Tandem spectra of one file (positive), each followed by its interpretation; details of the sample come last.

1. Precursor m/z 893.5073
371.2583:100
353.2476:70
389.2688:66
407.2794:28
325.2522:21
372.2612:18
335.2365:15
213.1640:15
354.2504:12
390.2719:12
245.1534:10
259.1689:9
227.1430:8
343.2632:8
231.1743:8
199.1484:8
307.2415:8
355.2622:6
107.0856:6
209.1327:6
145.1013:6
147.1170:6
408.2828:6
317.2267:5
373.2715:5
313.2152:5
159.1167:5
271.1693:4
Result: By mass alone: 147.1170 C11H15+, 145.1013 C11H13+, 107.0856 C8H11+. Retention 3.7 min.

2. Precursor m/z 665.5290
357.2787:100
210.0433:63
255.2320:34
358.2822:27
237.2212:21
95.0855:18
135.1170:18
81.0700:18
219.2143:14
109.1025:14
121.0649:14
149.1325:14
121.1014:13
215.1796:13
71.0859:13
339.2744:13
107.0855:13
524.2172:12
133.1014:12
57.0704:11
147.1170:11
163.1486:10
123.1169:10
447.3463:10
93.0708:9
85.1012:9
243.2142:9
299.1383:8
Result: By mass alone: 163.1486 C12H19+, 149.1325 C11H17+, 147.1170 C11H15+, 135.1170 C10H15+, 133.1014 C10H13+, 123.1169 C9H15+, 107.0855 C8H11+, 95.0855 C7H11+, 93.0708 C7H9+, 85.1012 C6H13+, 81.0700 C6H9+, 71.0859 C5H11+, 57.0704 C4H9+. Retention 5.3 min.

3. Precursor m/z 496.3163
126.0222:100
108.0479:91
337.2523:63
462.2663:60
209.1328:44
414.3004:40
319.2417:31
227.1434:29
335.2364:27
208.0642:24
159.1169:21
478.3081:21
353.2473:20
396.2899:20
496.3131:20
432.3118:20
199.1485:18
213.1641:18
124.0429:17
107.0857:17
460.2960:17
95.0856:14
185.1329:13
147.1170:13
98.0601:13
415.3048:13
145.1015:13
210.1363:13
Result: Mass differences fit H2O to 478.3081, 2 H2O to 460.2960. By mass alone: 159.1169 C12H15+, 147.1170 C11H15+, 145.1015 C11H13+, 107.0857 C8H11+, 95.0856 C7H11+. Retention 3.5 min.

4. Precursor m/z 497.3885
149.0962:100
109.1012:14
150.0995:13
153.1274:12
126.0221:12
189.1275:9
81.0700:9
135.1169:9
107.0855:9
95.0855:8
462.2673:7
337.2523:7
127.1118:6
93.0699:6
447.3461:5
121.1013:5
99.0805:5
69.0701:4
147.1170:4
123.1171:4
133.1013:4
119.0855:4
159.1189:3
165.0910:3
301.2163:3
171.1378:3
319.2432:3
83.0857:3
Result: By mass alone: 135.1169 C10H15+, 109.1012 C8H13+, 107.0855 C8H11+, 95.0855 C7H11+, 93.0699 C7H9+, 81.0700 C6H9+. Retention 4.5 min.

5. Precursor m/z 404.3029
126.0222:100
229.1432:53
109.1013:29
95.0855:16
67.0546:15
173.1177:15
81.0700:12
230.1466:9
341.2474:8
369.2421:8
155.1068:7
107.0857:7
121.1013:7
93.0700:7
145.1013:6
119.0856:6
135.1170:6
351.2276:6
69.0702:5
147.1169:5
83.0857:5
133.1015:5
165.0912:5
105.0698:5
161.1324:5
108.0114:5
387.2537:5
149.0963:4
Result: Best ion formula, uncertain: C21H42NO6+. This scan alone may not settle the call. Retention 4.5 min.
Peak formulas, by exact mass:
m/z 67.0546 C5H7+
m/z 69.0702 C5H9+
m/z 81.0700 C6H9+
m/z 83.0857 C6H11+
m/z 93.0700 C7H9+
m/z 95.0855 C7H11+
m/z 105.0698 C8H9+
m/z 107.0857 C8H11+
m/z 109.1013 C8H13+
m/z 119.0856 C9H11+
m/z 133.1015 C10H13+
m/z 135.1170 C10H15+
m/z 145.1013 C11H13+
m/z 147.1169 C11H15+
m/z 149.0963 C10H13O+
m/z 155.1068 C9H15O2+
m/z 161.1324 C12H17+
m/z 165.0912 C10H13O2+
m/z 173.1177 C9H17O3+
m/z 229.1432 C12H21O4+

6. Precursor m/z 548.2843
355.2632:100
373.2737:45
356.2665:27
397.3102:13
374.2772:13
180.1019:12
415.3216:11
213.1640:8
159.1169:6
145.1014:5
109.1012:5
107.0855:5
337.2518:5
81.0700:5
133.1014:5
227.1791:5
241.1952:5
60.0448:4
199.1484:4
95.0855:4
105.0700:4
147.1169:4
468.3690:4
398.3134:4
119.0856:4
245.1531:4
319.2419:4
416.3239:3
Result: By mass alone: 159.1169 C12H15+, 145.1014 C11H13+, 109.1012 C8H13+, 107.0855 C8H11+, 81.0700 C6H9+. Tentative formulas, best first: C27H43NNaO9+, score 0.09. Retention 3.7 min.

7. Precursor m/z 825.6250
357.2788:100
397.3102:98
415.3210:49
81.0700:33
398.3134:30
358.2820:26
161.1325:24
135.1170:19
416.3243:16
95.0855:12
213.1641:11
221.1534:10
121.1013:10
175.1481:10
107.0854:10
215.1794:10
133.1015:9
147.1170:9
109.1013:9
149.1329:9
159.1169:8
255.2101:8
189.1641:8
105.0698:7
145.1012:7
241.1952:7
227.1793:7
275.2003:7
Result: By mass alone: 161.1325 C12H17+, 159.1169 C12H15+, 149.1329 C11H17+, 147.1170 C11H15+, 145.1012 C11H13+, 135.1170 C10H15+, 133.1015 C10H13+, 109.1013 C8H13+, 107.0854 C8H11+, 105.0698 C8H9+, 95.0855 C7H11+, 81.0700 C6H9+. Retention 4.5 min.

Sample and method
Organism: Mus musculus
MS platform: Q-Exactive
Preparation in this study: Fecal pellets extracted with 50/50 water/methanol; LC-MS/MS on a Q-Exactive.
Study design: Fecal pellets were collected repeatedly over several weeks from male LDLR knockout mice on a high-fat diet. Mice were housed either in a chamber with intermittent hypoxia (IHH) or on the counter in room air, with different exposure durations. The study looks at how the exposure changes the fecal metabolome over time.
Latitude and longitude as deposited: 32.84 N, 117.26 W
Setting: On counter
Time: collection 11
Treatment: room air control
Material: feces
Genotype: LDLR knockout
Extract: 50/50 water/methanol
Cage: 3
Medium: high-fat diet
Dose: 8 weeks
Project: Mouse Fecal Metabolites
Keywords: Mouse, Fecal, Feces
